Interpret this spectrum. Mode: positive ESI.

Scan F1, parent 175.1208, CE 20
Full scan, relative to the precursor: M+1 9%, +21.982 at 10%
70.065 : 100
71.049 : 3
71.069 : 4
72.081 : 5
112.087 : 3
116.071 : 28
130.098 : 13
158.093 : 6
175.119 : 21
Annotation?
Tentatively Arginine, NC(N)=NCCCC(N)C(=O)O (C6H14N4O2, [M+H]+). A better scan would help confirm this. RT 17.1 min.
Ranked candidates for C6H14N4O2 [M+H]+: Arginine, NC(N)=NCCCC(N)C(=O)O 0.63; none of these 0.37
Annotated peaks: m/z 175.119 C6H15N4O2+ (precursor); m/z 158.093 C6H12N3O2+ loss of NH3; m/z 130.098 C5H12N3O+ loss of CH3NO; m/z 116.071 C5H10NO2+ loss of CH5N3; m/z 72.081 C4H10N+ loss of C2H5N3O2; m/z 70.065 C4H8N+ loss of C2H7N3O2

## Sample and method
Species: Homo sapiens
Mass spectrometer: Bruker Impact II QqTOF
Study design: Serum metabolomics of adults with NAFLD-related cirrhosis, grouped as compensated or decompensated at baseline. The study asks whether serum metabolic signatures support gut microbial signatures of hepatic decompensation.
Clinical group: compensated NAFLD-related cirrhosis
Material: serum
Method: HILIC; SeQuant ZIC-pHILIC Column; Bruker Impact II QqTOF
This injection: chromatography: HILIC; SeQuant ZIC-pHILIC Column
Project: Cirrhosis-related metabolomics study
